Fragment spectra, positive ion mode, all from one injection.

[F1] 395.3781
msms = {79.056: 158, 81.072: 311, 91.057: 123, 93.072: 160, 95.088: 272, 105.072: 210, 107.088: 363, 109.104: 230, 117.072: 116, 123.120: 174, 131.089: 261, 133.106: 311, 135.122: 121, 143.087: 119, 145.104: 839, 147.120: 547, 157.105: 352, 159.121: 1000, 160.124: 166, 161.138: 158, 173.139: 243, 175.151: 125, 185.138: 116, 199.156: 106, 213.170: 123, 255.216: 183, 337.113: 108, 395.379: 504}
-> Fragments with one fitting formula: 93.072 C7H9+, 79.056 C6H7+. No formula scored well. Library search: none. RT = 9.2 min

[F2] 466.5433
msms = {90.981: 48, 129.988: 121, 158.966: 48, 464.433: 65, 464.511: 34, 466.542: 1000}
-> Likely inorganic or metal-containing ion. A better scan would help confirm this. (p = 0.76). RT = 10.9 min

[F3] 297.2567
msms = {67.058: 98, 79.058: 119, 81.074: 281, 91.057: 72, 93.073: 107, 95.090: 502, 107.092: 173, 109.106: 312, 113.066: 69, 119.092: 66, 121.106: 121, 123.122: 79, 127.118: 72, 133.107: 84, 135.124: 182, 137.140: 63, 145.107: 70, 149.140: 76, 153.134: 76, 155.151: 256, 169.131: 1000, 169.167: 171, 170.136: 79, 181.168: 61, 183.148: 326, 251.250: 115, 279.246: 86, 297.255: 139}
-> Neutral losses: CH2O2 to 251.250. No formula scored well. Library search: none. RT = 7.0 min

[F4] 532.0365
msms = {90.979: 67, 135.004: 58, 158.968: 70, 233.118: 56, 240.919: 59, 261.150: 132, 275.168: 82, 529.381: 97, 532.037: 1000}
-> Likely inorganic or metal-containing ion. A better scan would help confirm this. (p = 0.75). RT = 9.6 min

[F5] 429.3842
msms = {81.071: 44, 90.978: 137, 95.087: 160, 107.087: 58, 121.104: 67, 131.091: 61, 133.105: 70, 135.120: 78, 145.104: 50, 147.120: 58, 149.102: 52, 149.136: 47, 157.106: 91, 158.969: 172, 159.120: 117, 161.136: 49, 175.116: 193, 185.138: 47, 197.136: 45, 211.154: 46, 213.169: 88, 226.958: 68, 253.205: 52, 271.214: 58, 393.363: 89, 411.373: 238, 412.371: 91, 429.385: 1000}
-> Neutral losses: H2O to 411.373, 2 H2O to 393.363. Fragments with one fitting formula: 107.087 C8H11+, 95.087 C7H11+, 81.071 C6H9+. No formula scored well. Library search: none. RT = 9.4 min

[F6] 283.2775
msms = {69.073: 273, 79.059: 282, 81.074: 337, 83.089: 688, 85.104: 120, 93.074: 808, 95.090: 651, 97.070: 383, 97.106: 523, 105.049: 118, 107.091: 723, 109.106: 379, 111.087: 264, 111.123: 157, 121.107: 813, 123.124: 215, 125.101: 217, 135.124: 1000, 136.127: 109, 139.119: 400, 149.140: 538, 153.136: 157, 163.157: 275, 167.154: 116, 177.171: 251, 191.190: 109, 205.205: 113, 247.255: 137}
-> Neutral losses: 2 H2O to 247.255. No formula scored well. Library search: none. RT = 7.2 min

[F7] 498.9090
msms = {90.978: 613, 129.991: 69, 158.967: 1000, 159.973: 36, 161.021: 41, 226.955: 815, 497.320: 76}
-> Likely inorganic or metal-containing ion. (p = 0.80). RT = 11.0 min

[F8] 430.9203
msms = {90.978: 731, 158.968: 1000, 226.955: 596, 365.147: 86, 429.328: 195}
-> Likely inorganic or metal-containing ion. (p = 0.80). RT = 10.9 min

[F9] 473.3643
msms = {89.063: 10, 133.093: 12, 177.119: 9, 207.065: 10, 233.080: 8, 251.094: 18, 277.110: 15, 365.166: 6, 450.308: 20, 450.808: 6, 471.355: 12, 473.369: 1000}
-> Tentative composition C30H49O4+. A better scan would help confirm this. RT = 7.3 min

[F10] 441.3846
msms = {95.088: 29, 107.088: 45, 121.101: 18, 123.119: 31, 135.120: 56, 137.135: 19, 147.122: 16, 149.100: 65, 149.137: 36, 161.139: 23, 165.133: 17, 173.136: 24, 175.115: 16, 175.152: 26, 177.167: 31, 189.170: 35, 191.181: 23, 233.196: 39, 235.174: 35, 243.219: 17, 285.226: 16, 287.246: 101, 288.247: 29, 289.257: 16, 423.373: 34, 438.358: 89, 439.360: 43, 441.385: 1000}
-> Neutral losses: H2O to 423.373. No formula scored well. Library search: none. RT = 8.9 min

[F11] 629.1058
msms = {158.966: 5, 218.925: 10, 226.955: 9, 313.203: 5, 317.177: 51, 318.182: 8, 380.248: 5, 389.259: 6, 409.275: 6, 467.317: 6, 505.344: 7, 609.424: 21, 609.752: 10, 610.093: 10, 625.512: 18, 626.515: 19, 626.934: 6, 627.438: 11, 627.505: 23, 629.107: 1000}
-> Likely inorganic or metal-containing ion. A better scan would help confirm this. (p = 0.66). RT = 10.6 min

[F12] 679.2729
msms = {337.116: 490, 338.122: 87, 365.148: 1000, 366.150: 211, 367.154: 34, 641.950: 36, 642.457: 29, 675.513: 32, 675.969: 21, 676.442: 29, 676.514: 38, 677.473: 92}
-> Ranked ion formulas (unconfirmed): C37H43O12+ 0.12. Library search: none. RT = 8.6 min

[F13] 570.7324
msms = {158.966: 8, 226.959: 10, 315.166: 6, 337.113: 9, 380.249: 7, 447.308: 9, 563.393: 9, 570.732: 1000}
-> Likely inorganic or metal-containing ion. A better scan would help confirm this. (p = 0.75). RT = 10.0 min

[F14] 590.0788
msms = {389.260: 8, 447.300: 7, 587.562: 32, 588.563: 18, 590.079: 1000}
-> Likely inorganic or metal-containing ion. A better scan would help confirm this. (p = 0.78). RT = 10.2 min

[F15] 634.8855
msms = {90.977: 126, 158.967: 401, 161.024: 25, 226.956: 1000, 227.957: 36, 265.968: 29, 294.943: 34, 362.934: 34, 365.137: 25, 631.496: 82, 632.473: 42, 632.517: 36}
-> Likely inorganic or metal-containing ion. (p = 0.80). RT = 11.1 min

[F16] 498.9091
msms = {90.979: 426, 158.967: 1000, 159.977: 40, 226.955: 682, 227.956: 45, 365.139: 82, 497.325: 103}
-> Likely inorganic or metal-containing ion. (p = 0.80). RT = 10.6 min

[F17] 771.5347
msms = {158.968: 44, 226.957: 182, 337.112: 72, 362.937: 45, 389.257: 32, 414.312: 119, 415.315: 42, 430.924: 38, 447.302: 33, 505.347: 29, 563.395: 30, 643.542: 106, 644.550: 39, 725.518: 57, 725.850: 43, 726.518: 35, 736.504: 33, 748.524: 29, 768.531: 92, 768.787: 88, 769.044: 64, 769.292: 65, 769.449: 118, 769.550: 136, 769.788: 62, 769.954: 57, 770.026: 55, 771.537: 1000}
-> Neutral losses: H2O + NH3 to 736.504, CH3NO to 726.518. No formula scored well. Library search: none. RT = 9.7 min

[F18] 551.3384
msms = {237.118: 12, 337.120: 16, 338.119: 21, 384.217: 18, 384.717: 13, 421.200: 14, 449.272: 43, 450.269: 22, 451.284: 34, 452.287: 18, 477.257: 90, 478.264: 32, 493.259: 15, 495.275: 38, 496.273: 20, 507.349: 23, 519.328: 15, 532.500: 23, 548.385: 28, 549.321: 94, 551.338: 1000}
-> Neutral losses: CO2 to 507.349, C4H8 to 495.275. No formula scored well. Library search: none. RT = 8.4 min

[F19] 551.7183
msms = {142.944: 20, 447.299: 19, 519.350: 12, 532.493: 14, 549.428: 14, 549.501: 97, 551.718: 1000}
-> Likely inorganic or metal-containing ion. A better scan would help confirm this. (p = 0.70). RT = 9.8 min

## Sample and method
Source: Homo sapiens
Acquired on: impact
Material: Urine
Method: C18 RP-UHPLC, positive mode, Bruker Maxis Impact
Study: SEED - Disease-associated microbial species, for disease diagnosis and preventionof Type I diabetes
